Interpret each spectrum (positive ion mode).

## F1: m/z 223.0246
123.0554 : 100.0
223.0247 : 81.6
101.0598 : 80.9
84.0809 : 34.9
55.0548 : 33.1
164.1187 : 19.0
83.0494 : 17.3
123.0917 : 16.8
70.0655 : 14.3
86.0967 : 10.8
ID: Not annotated. RT 18 s.

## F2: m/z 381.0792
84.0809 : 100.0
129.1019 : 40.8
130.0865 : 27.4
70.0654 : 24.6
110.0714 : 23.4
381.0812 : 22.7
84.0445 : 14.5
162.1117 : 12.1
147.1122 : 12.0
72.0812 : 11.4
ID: Fragments with one fitting formula: 130.0865 C6H12NO2+, 110.0714 C5H8N3+, 84.0809 C5H10N+, 84.0445 C4H6NO+, 72.0812 C4H10N+, 70.0654 C4H8N+. Commonly read as 110.0714 (histidine immonium), 84.0809 (lysine or pipecolate immonium), 70.0654 (proline immonium), though other structures fit. RT 21 s.

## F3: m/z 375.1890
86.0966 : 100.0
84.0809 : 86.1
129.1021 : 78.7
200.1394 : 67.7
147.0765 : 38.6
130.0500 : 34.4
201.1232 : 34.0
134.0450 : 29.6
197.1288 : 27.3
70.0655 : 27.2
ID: Tentatively Asp-Leu-Gln, CC(C)CC(NC(=O)C(N)CC(=O)O)C(=O)NC(CCC(N)=O)C(=O)O or a related isomer (C15H26N4O7, [M+H]+). Confidence 0.51. RT 28 s.
Assigned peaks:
  m/z 70.0655 C4H8N+
  m/z 84.0809 C5H10N+
  m/z 86.0966 C5H12N+
  m/z 129.1021 C6H13N2O+
  m/z 130.0500 C5H8NO3+
  m/z 134.0450 C4H8NO4+
  m/z 147.0765 C5H11N2O3+
  m/z 197.1288 C10H17N2O2+
  m/z 200.1394 C9H18N3O2+
  m/z 201.1232 C9H17N2O3+

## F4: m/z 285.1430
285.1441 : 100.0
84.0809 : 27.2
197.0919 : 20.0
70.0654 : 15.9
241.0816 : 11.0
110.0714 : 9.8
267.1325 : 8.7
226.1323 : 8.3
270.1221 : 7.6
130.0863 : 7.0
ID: Ion C13H21N2O5+, likely [M+H]+ of C13H20N2O5; structure open. Confidence 0.76. RT 26 s.
Assigned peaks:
  m/z 70.0654 C4H8N+
  m/z 84.0809 C5H10N+
  m/z 130.0863 C6H12NO2+
  m/z 197.0919 C9H13N2O3+ (C4H8O2 lost)
  m/z 241.0816 C10H13N2O5+ (C3H8 lost)
  m/z 270.1221 C12H18N2O5+•
  m/z 285.1441 C13H21N2O5+ precursor

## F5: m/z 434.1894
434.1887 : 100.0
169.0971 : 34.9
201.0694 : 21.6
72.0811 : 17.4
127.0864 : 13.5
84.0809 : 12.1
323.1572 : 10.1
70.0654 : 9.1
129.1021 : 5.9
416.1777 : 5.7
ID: Ion C17H32N5O4S2+, likely [M+H]+ of C17H31N5O4S2; structure open. Likely class: Carboxylic acids and derivatives. Confidence 0.85. RT 25 s.
Assigned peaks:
  m/z 70.0654 C4H8N+
  m/z 72.0811 C4H10N+
  m/z 84.0809 C5H10N+
  m/z 127.0864 C6H11N2O+
  m/z 129.1021 C6H13N2O+
  m/z 169.0971 C8H13N2O2+
  m/z 323.1572 C12H27N4O2S2+
  m/z 416.1777 C17H30N5O3S2+ (H2O lost)
  m/z 434.1887 C17H32N5O4S2+ precursor

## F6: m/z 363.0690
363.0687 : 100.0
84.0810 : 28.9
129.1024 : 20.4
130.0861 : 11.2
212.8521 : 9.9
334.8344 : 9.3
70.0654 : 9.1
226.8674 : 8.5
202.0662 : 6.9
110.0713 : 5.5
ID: Fragments with one fitting formula: 130.0861 C6H12NO2+, 129.1024 C6H13N2O+, 110.0713 C5H8N3+, 84.0810 C5H10N+, 70.0654 C4H8N+. Commonly read as 110.0713 (histidine immonium), 84.0810 (lysine or pipecolate immonium), 70.0654 (proline immonium), though other structures fit. RT 18 s.

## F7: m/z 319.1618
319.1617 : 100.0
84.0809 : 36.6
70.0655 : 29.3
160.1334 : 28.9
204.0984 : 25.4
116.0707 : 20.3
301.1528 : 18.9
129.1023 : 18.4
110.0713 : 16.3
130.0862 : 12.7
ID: Ion C12H23N4O6+, likely [M+H]+ of C12H22N4O6; structure open. Likely class: Carboxylic acids and derivatives. Confidence 0.85. RT 19 s.
Chance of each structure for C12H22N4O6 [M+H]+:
  N=C(NCCCC(N)C(=O)O)NC(CCCC(=O)O)C(=O)O (0.06)
  Imidazolone A, NC(CCCN=C1NC(=O)C(CC(O)C(O)CO)N1)C(=O)O (0.04)
  not listed (0.90)
Assigned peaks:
  m/z 70.0655 C4H8N+
  m/z 84.0809 C5H10N+
  m/z 110.0713 C5H8N3+
  m/z 116.0707 C5H10NO2+
  m/z 129.1023 C6H13N2O+
  m/z 130.0862 C6H12NO2+
  m/z 160.1334 C8H18NO2+
  m/z 204.0984 C7H14N3O4+
  m/z 319.1617 C12H23N4O6+ precursor

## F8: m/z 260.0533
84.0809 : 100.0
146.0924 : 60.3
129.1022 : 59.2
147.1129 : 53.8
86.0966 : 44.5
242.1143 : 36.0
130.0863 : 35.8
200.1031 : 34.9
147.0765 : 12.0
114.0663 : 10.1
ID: Ion formula probably C6H15NO8P+. The call may need more than this one scan. RT 17 s.

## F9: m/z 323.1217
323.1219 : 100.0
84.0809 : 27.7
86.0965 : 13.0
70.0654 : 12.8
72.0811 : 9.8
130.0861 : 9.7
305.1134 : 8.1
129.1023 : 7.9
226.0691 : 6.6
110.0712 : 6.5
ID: Ion formula probably C13H20N2NaO6+. Another ion of the same compound would help confirm this. Confidence 0.82. RT 29 s.
Assigned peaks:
  m/z 70.0654 C4H8N+
  m/z 72.0811 C4H10N+
  m/z 84.0809 C5H10N+
  m/z 86.0965 C5H12N+
  m/z 129.1023 C6H13N2O+
  m/z 130.0861 C6H12NO2+
  m/z 226.0691 C8H13NNaO5+ (C5H7NO lost)
  m/z 323.1219 C13H20N2NaO6+ precursor

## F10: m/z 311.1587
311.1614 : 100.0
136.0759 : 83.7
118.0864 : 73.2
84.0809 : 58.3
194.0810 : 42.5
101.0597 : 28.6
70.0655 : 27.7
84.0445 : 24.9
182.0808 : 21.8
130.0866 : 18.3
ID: Ion formula probably C15H23N2O5+. Confidence 0.72. RT 27 s.
Assigned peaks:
  m/z 70.0655 C4H8N+
  m/z 84.0445 C4H6NO+
  m/z 84.0809 C5H10N+
  m/z 101.0597 C5H9O2+
  m/z 118.0864 C5H12NO2+
  m/z 130.0866 C6H12NO2+
  m/z 136.0759 C8H10NO+
  m/z 182.0808 C9H12NO3+
  m/z 194.0810 C10H12NO3+
  m/z 311.1614 C15H23N2O5+ precursor

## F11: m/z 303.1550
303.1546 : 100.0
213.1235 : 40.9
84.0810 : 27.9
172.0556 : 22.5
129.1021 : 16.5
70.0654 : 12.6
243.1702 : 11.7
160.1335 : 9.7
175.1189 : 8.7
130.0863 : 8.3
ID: Fragments with one fitting formula: 160.1335 C8H18NO2+, 130.0863 C6H12NO2+, 129.1021 C6H13N2O+, 84.0810 C5H10N+, 70.0654 C4H8N+. Commonly read as 84.0810 (lysine or pipecolate immonium), 70.0654 (proline immonium), though other structures fit. RT 17 s.

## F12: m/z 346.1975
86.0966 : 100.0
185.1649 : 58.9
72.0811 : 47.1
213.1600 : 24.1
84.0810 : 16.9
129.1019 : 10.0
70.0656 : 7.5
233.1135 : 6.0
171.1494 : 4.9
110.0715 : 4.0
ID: Tentatively Val-Val-Glu, CC(C)C(N)C(=O)NC(C(=O)NC(CCC(=O)O)C(=O)O)C(C)C or a related isomer (C15H27N3O6, [M+H]+). Confidence 0.50. RT 32 s.
Chance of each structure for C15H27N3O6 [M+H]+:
  Val-Val-Glu, CC(C)C(N)C(=O)NC(C(=O)NC(CCC(=O)O)C(=O)O)C(C)C (0.42)
  Val-Glu-Val, CC(C)C(N)C(=O)NC(CCC(=O)O)C(=O)NC(C(=O)O)C(C)C (0.03)
  not listed (0.55)
Assigned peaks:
  m/z 70.0656 C4H8N+
  m/z 72.0811 C4H10N+
  m/z 84.0810 C5H10N+
  m/z 86.0966 C5H12N+
  m/z 110.0715 C5H8N3+
  m/z 129.1019 C6H13N2O+
  m/z 171.1494 C9H19N2O+
  m/z 185.1649 C10H21N2O+
  m/z 213.1600 C11H21N2O2+
  m/z 233.1135 C9H17N2O5+

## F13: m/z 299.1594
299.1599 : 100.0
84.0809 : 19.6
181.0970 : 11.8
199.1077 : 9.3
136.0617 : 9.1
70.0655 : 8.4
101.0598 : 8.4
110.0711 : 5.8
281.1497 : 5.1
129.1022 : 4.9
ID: Losses from the precursor: H2O to 281.1497. Formula candidates: C14H23N2O5+, score 0.77. Top candidate: [M+H]+ of C14H22N2O5. If C14H23N2O5+: assigned ions: 281.1497 C14H21N2O4+, 199.1077 C9H15N2O3+, 181.0970 C9H13N2O2+, 129.1022 C6H13N2O+, 101.0598 C5H9O2+, 84.0809 C5H10N+, 70.0655 C4H8N+. RT 25 s.

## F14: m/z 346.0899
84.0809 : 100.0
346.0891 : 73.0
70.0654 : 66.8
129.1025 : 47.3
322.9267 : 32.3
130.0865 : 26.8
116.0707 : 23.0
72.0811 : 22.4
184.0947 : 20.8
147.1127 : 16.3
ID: Fragments with one fitting formula: 147.1127 C6H15N2O2+, 130.0865 C6H12NO2+, 129.1025 C6H13N2O+, 116.0707 C5H10NO2+, 84.0809 C5H10N+, 72.0811 C4H10N+, 70.0654 C4H8N+. Commonly read as 84.0809 (lysine or pipecolate immonium), 70.0654 (proline immonium), though other structures fit. RT 20 s.

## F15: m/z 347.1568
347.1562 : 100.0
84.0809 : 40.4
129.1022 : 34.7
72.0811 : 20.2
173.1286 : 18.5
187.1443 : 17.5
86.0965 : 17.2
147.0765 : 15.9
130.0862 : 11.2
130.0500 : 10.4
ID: Fragments with one fitting formula: 173.1286 C8H17N2O2+, 147.0765 C5H11N2O3+, 130.0862 C6H12NO2+, 130.0500 C5H8NO3+, 129.1022 C6H13N2O+, 86.0965 C5H12N+, 84.0809 C5H10N+, 72.0811 C4H10N+. Commonly read as 86.0965 (leucine or isoleucine immonium), 84.0809 (lysine or pipecolate immonium), though other structures fit. RT 25 s.

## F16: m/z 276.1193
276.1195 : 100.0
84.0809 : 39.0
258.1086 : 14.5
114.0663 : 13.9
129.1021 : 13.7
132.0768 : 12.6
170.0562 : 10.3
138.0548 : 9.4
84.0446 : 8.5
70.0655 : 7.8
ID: Ion formula probably C10H18N3O6+. Likely class: Carboxylic acids and derivatives. This scan alone may not settle the call. Confidence 0.77. RT 20 s.
Assigned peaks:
  m/z 70.0655 C4H8N+
  m/z 84.0446 C4H6NO+
  m/z 84.0809 C5H10N+
  m/z 114.0663 C4H8N3O+
  m/z 129.1021 C6H13N2O+
  m/z 132.0768 C4H10N3O2+
  m/z 138.0548 C7H8NO2+
  m/z 170.0562 C6H8N3O3+
  m/z 258.1086 C10H16N3O5+ (H2O lost)
  m/z 276.1195 C10H18N3O6+ precursor

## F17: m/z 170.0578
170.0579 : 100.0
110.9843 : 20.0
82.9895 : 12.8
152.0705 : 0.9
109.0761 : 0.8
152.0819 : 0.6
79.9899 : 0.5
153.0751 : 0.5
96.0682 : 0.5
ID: Losses from the precursor: C3H9N to 110.9843. Formula candidates: C4H13NO4P+, score 0.52. If C4H13NO4P+: fragment formulas: 110.9843 CH4O4P+, 82.9895 H4O3P+. RT 17 s.

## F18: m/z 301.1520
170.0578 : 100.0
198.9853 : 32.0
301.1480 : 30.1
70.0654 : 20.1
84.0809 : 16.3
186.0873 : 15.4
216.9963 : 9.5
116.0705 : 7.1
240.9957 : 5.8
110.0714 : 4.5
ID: Ion formula probably C12H21N4O5+. The call may need more than this one scan. Confidence 0.72. RT 19 s.
Assigned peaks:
  m/z 70.0654 C4H8N+
  m/z 84.0809 C5H10N+
  m/z 110.0714 C5H8N3+
  m/z 116.0705 C5H10NO2+
  m/z 186.0873 C7H12N3O3+
  m/z 301.1480 C12H21N4O5+ precursor

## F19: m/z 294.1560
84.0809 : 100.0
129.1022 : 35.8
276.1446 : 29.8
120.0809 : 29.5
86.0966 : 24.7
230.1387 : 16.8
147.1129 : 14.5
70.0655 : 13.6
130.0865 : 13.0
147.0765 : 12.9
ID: Ion formula probably C12H24NO7+. This scan alone may not settle the call. Confidence 0.74. RT 26 s.
Assigned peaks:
  m/z 70.0655 C4H8N+
  m/z 84.0809 C5H10N+
  m/z 86.0966 C5H12N+
  m/z 120.0809 C8H10N+
  m/z 130.0865 C6H12NO2+
  m/z 230.1387 C11H20NO4+ (CH2O2 + H2O lost)
  m/z 276.1446 C12H22NO6+ (H2O lost)

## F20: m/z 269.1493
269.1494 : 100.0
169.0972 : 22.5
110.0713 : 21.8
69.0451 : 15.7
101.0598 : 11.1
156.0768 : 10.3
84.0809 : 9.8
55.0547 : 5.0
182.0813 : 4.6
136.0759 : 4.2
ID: Ion formula probably C13H21N2O4+. Another ion of the same compound would help confirm this. Confidence 0.86. RT 27 s.
Assigned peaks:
  m/z 55.0547 C4H7+
  m/z 69.0451 C3H5N2+
  m/z 84.0809 C5H10N+
  m/z 101.0598 C5H9O2+
  m/z 136.0759 C8H10NO+
  m/z 169.0972 C8H13N2O2+
  m/z 182.0813 C9H12NO3+ (C4H9NO lost)
  m/z 269.1494 C13H21N2O4+ precursor

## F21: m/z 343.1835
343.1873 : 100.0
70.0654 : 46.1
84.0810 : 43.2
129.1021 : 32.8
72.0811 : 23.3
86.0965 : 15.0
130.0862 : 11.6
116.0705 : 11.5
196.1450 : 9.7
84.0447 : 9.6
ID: Fragments with one fitting formula: 130.0862 C6H12NO2+, 129.1021 C6H13N2O+, 116.0705 C5H10NO2+, 86.0965 C5H12N+, 84.0810 C5H10N+, 84.0447 C4H6NO+, 72.0811 C4H10N+, 70.0654 C4H8N+. Commonly read as 86.0965 (leucine or isoleucine immonium), 84.0810 (lysine or pipecolate immonium), 84.0447 (glutamate or glutamine fragment), though other structures fit. Formula candidates: C20H27N2OS+, score 0.34. RT 29 s.

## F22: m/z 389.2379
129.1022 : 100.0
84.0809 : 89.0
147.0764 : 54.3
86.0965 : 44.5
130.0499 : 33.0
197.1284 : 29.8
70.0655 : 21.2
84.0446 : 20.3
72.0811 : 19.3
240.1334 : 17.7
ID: Tentatively Lys-Glu-Ile, CCC(C)C(NC(=O)C(CCC(=O)O)NC(=O)C(N)CCCCN)C(=O)O or a related isomer (C17H32N4O6, [M+H]+). Likely class: Polypeptides. Confidence 0.52. RT 27 s.
Assigned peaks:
  m/z 70.0655 C4H8N+
  m/z 72.0811 C4H10N+
  m/z 84.0446 C4H6NO+
  m/z 84.0809 C5H10N+
  m/z 86.0965 C5H12N+
  m/z 129.1022 C6H13N2O+
  m/z 130.0499 C5H8NO3+
  m/z 147.0764 C5H11N2O3+
  m/z 197.1284 C10H17N2O2+
  m/z 240.1334 C11H18N3O3+

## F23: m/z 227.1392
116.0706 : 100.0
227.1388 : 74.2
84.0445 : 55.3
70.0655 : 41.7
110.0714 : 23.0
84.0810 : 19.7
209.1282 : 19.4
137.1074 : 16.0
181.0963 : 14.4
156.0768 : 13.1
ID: Ion formula probably C11H19N2O3+. The call may need more than this one scan. Confidence 0.81. RT 20 s.
Assigned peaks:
  m/z 70.0655 C4H8N+
  m/z 84.0445 C4H6NO+
  m/z 84.0810 C5H10N+
  m/z 116.0706 C5H10NO2+
  m/z 137.1074 C8H13N2+ (C3H6O3 lost)
  m/z 181.0963 C9H13N2O2+ (C2H6O lost)
  m/z 209.1282 C11H17N2O2+ (H2O lost)
  m/z 227.1388 C11H19N2O3+ precursor

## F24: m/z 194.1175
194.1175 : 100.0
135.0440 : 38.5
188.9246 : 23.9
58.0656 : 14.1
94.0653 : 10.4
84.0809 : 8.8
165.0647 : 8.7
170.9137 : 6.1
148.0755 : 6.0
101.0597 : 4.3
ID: Tentatively (4-carboxyphenyl)methyl-trimethylazanium, C[N+](C)(C)Cc1ccc(C(=O)O)cc1 or a related isomer (C11H16NO2, [M]+). Confidence 0.51. RT 33 s.
Chance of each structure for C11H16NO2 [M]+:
  (4-carboxyphenyl)methyl-trimethylazanium, C[N+](C)(C)Cc1ccc(C(=O)O)cc1 (0.37)
  (3-carboxyphenyl)methyl-trimethylazanium, C[N+](C)(C)Cc1cccc(C(=O)O)c1 (0.03)
  not listed (0.60)
Assigned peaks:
  m/z 58.0656 C3H8N+
  m/z 84.0809 C5H10N+
  m/z 94.0653 C6H8N+
  m/z 101.0597 C5H9O2+ (C6H7N lost)
  m/z 135.0440 C8H7O2+ (C3H9N lost)
  m/z 148.0755 C9H10NO+ (C2H6O lost)
  m/z 194.1175 C11H16NO2+ precursor

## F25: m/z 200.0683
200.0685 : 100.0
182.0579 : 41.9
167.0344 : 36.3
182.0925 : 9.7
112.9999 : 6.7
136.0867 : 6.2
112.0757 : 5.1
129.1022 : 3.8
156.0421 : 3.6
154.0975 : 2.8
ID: Ion C7H15KNO3+, likely [M+K]+ of C7H15NO3; structure open. Another ion of the same compound would help confirm this. Confidence 0.73. RT 17 s.
Assigned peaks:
  m/z 112.0757 C6H10NO+ (CH5KO2 lost)
  m/z 112.9999 C3H6KO2+ (C4H9NO lost)
  m/z 156.0421 C5H11KNO2+ (C2H4O lost)
  m/z 182.0579 C7H13KNO2+ (H2O lost)
  m/z 200.0685 C7H15KNO3+ precursor

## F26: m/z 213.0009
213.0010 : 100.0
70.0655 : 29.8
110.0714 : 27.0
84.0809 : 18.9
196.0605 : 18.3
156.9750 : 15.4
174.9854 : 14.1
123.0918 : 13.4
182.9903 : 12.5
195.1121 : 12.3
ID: Losses from the precursor: CH2O to 182.9903. RT 21 s.

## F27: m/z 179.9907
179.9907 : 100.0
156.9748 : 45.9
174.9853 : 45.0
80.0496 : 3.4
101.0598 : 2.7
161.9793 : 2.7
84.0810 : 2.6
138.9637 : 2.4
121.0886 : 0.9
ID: Reads as inorganic or metal-containing ion. Confidence 0.80. RT 19 s.

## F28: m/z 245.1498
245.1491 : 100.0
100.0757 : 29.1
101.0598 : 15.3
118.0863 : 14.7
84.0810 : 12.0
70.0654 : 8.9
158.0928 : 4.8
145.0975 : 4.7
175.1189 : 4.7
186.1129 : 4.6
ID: The ion is C11H21N2O4+. This scan alone may not settle the call. Confidence 0.94. RT 28 s.
Assigned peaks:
  m/z 70.0654 C4H8N+
  m/z 84.0810 C5H10N+
  m/z 100.0757 C5H10NO+
  m/z 101.0598 C5H9O2+
  m/z 118.0863 C5H12NO2+
  m/z 145.0975 C6H13N2O2+
  m/z 186.1129 C9H16NO3+ (C2H5NO lost)
  m/z 245.1491 C11H21N2O4+ precursor

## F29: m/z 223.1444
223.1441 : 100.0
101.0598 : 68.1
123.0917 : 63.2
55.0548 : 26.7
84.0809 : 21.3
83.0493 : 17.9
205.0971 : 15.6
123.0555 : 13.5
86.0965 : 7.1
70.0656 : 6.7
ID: Ion formula probably C12H19N2O2+. This scan alone may not settle the call. Confidence 0.78. RT 27 s.
Assigned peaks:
  m/z 55.0548 C4H7+
  m/z 70.0656 C4H8N+
  m/z 83.0493 C5H7O+
  m/z 84.0809 C5H10N+
  m/z 86.0965 C5H12N+
  m/z 101.0598 C5H9O2+
  m/z 123.0555 C6H7N2O+
  m/z 123.0917 C7H11N2+
  m/z 223.1441 C12H19N2O2+ precursor

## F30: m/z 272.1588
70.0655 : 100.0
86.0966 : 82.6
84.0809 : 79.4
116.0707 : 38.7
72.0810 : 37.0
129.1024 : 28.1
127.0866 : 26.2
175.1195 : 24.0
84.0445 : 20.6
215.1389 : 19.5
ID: Fragments with one fitting formula: 129.1024 C6H13N2O+, 127.0866 C6H11N2O+, 116.0707 C5H10NO2+, 86.0966 C5H12N+, 84.0809 C5H10N+, 84.0445 C4H6NO+, 72.0810 C4H10N+, 70.0655 C4H8N+. Commonly read as 86.0966 (leucine or isoleucine immonium), 84.0809 (lysine or pipecolate immonium), 84.0445 (glutamate or glutamine fragment), though other structures fit. RT 30 s.

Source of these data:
Organism: Homo sapiens
Mass spectrometer: Q Exactive
This injection: treatment: Rox diet; clinical group: rheumatoid arthritis; material: feces; time: 14 days before diet
Dataset: Pilot Data - Human Rheumatoid arthritis
Keywords: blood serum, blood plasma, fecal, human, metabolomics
